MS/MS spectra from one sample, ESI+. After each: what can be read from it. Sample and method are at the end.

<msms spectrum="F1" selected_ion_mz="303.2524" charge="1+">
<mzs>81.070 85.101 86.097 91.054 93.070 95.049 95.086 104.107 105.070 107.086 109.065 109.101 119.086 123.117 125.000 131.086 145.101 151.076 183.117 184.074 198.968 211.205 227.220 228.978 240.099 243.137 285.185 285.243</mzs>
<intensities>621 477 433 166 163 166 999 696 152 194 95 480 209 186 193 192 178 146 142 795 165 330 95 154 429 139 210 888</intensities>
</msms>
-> Losses from the precursor: H2O to 285.243. Low-mass fragments fit 95.086 C7H11+, 95.049 C6H7O+, 93.070 C7H9+, 91.054 C7H7+, 86.097 C5H12N+, 85.101 C6H13+, 81.070 C6H9+. Retention 10.0 min.

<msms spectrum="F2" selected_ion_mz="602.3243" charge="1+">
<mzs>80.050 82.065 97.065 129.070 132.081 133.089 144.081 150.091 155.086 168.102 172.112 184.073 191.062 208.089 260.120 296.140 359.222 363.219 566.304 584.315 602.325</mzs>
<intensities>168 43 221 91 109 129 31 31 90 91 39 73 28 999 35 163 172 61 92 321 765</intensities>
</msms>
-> Losses from the precursor: H2O to 584.315. Tentative formulas, best first: C33H49NO7P+ (100% of fragment height). If right, neutral C33H48NO7P, [M+H]+. Under C33H49NO7P+: main product ions: 584.315 C33H47NO6P+, 566.304 C33H45NO5P+, 359.222 C22H31O4+, 296.140 C15H23NO3P+, 184.073 C5H15NO4P+, 168.102 C9H14NO2+, 155.086 C12H11+, 132.081 C9H10N+, 129.070 C10H9+, 97.065 C6H9O+, 82.065 C5H8N+, 80.050 C5H6N+. Retention 10.0 min.

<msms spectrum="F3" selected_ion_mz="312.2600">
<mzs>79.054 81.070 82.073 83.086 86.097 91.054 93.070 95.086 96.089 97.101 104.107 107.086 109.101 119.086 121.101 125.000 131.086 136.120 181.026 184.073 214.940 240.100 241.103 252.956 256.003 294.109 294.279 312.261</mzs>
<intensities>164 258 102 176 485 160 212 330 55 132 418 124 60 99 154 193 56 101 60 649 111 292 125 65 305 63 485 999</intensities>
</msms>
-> Low-mass fragments fit 109.101 C8H13+, 107.086 C8H11+, 104.107 C5H14NO+, 97.101 C7H13+, 95.086 C7H11+, 93.070 C7H9+, 91.054 C7H7+, 86.097 C5H12N+, 83.086 C6H11+, 81.070 C6H9+, 79.054 C6H7+. Retention 10.0 min.

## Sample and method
Source given for the study: environmental samples
Acquired on: Q Exactive
Preparation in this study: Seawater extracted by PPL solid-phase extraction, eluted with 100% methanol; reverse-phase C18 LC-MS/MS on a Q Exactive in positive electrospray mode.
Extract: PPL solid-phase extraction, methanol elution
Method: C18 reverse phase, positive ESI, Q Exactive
Material: seawater dissolved organic matter
Latitude and longitude as deposited: 34.85 N, 121.58 W
Study: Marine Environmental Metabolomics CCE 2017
